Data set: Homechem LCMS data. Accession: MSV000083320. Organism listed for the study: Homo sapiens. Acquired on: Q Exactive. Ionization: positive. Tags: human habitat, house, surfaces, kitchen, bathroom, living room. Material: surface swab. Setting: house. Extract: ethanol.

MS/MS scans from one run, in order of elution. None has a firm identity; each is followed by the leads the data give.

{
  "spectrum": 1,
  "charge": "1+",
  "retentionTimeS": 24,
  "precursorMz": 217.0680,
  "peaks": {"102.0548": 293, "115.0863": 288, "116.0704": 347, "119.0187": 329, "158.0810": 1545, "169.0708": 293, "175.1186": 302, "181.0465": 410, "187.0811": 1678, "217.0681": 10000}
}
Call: Tentative composition C7H14NaO6+. The call may need more than this one scan.

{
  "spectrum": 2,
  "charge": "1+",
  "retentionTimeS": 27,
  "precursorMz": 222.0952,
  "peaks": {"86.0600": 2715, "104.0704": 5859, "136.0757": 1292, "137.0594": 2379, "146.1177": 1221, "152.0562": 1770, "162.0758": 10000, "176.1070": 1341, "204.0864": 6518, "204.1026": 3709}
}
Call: Fragments with one fitting formula: 162.0758 C6H12NO4+, 136.0757 C8H10NO+, 104.0704 C4H10NO2+, 86.0600 C4H8NO+. No formula scored well. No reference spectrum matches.

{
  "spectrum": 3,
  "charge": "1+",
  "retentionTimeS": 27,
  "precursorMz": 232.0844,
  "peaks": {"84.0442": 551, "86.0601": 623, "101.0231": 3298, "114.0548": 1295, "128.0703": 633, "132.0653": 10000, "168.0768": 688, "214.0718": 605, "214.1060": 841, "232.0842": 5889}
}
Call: Fragments with one fitting formula: 168.0768 C7H10N3O2+, 128.0703 C6H10NO2+, 114.0548 C5H8NO2+, 86.0601 C4H8NO+, 84.0442 C4H6NO+. No formula scored well. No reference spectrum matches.

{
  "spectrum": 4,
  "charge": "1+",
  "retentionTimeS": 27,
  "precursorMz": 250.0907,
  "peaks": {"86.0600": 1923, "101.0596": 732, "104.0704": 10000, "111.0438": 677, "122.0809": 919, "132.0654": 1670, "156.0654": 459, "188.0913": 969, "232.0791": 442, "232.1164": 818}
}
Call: Fragments with one fitting formula: 132.0654 C5H10NO3+, 122.0809 C4H12NO3+, 111.0438 C6H7O2+, 104.0704 C4H10NO2+, 101.0596 C5H9O2+, 86.0600 C4H8NO+. No formula scored well. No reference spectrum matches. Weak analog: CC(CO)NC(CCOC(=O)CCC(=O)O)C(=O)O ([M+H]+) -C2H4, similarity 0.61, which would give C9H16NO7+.

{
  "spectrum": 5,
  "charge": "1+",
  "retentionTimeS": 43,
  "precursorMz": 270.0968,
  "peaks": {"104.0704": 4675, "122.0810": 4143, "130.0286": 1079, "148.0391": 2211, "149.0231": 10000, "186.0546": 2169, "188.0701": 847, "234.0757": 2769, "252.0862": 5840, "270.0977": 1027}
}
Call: [M+H]+ of C12H15NO6; a weak lead is O=C(O)c1ccccc1C(=O)NC(CO)(CO)CO or something close to it. Class: Benzene and substituted derivatives.
Peaks:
  270.0977 C12H16NO6+ precursor
  252.0862 C12H14NO5+
  234.0757 C12H12NO4+
  188.0701 C11H10NO2+
  186.0546 C11H8NO2+
  149.0231 C8H5O3+
  148.0391 C8H6NO2+
  122.0810 C4H12NO3+
  104.0704 C4H10NO2+
Structure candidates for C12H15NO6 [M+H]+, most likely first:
  O=C(O)c1ccccc1C(=O)NC(CO)(CO)CO 0.37
  not listed 0.63

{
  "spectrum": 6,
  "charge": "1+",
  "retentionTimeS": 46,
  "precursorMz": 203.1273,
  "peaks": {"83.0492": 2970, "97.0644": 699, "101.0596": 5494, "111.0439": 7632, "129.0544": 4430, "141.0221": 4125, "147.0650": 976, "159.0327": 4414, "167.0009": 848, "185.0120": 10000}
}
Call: Ion C10H19O4+, likely [M+H]+ of C10H18O4; structure open.
Peaks:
  147.0650 C6H11O4+
  129.0544 C6H9O3+
  111.0439 C6H7O2+
  101.0596 C5H9O2+
  97.0644 C6H9O+
  83.0492 C5H7O+
Structure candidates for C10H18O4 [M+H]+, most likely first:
  Diethyl adipate, CCOC(=O)CCCCC(=O)OCC 0.11
  6-butoxy-6-oxohexanoic acid, CCCCOC(=O)CCCCC(=O)O 0.06
  not listed 0.83

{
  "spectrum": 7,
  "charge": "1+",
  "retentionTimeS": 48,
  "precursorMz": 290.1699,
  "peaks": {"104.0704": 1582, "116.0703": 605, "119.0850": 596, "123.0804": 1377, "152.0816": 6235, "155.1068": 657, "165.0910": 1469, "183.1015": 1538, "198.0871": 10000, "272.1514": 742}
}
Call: Fragments with one fitting formula: 155.1068 C9H15O2+, 119.0850 C9H11+, 116.0703 C5H10NO2+, 104.0704 C4H10NO2+. No formula scored well. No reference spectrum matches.

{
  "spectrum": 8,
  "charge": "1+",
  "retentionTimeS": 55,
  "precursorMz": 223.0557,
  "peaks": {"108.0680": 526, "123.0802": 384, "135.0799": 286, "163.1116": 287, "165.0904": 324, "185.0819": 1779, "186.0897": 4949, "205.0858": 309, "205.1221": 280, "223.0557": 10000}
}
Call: No formula scored well. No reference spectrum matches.

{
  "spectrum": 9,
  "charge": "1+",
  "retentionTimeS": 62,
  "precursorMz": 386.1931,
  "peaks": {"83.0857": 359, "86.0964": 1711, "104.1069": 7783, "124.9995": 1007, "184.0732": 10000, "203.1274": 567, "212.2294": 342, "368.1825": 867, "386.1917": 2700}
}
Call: Ion C15H33NO8P+, likely [M+H]+ of C15H32NO8P; structure open. Class: Glycerophospholipids.
Peaks:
  386.1917 C15H33NO8P+ precursor
  368.1825 C15H31NO7P+
  203.1274 C10H19O4+
  184.0732 C5H15NO4P+
  124.9995 C2H6O4P+
  104.1069 C5H14NO+
  86.0964 C5H12N+

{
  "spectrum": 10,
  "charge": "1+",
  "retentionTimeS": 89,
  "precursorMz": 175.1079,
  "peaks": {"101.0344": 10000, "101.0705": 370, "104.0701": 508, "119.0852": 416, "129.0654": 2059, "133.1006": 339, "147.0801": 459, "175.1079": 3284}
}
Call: Ion C7H15N2O3+, likely [M+H]+ of C7H14N2O3; structure open.
Peaks:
  175.1079 C7H15N2O3+ precursor
  129.0654 C5H9N2O2+
  104.0701 C4H10NO2+
  101.0344 C3H5N2O2+
Structure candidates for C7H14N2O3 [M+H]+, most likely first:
  4,5-diethoxyimidazolidin-2-one, CCOC1NC(=O)NC1OCC 0.34
  not listed 0.66

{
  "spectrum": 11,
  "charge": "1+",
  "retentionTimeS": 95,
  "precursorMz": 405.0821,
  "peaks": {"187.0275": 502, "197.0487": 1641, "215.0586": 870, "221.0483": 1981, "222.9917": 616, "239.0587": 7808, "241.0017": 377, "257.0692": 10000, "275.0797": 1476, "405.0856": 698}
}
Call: No formula scored well. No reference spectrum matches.

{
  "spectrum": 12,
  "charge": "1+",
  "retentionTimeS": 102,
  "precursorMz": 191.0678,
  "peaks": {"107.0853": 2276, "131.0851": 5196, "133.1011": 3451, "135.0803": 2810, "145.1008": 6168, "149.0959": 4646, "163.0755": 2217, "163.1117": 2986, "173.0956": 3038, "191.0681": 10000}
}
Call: Composition C9H12NaO3+; not identified further. This ion alone may not settle the call.

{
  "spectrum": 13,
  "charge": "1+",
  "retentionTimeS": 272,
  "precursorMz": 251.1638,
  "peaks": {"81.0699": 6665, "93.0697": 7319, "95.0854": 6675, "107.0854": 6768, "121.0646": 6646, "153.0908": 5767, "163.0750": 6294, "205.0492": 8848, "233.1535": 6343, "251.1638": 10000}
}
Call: Composition C15H23O3+; not identified further.
Peaks:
  251.1638 C15H23O3+ precursor
  233.1535 C15H21O2+
  163.0750 C10H11O2+
  153.0908 C9H13O2+
  121.0646 C8H9O+
  107.0854 C8H11+
  95.0854 C7H11+
  93.0697 C7H9+
  81.0699 C6H9+

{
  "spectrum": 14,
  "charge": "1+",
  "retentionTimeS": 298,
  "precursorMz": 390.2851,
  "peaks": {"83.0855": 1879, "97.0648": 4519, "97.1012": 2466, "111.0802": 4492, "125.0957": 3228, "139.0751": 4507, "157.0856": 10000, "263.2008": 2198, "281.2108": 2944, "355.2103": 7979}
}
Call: Fragments with one fitting formula: 157.0856 C8H13O3+, 111.0802 C7H11O+, 97.1012 C7H13+, 97.0648 C6H9O+, 83.0855 C6H11+. No formula scored well. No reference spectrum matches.

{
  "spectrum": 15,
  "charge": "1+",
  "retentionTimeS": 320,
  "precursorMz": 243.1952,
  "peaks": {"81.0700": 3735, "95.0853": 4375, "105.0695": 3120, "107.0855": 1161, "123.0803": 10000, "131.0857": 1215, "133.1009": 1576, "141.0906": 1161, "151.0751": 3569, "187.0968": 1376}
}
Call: Ion C14H27O3+, likely [M+H]+ of C14H26O3; structure open.
Peaks:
  141.0906 C8H13O2+
  133.1009 C10H13+
  131.0857 C10H11+
  107.0855 C8H11+
  105.0695 C8H9+
  95.0853 C7H11+
  81.0700 C6H9+
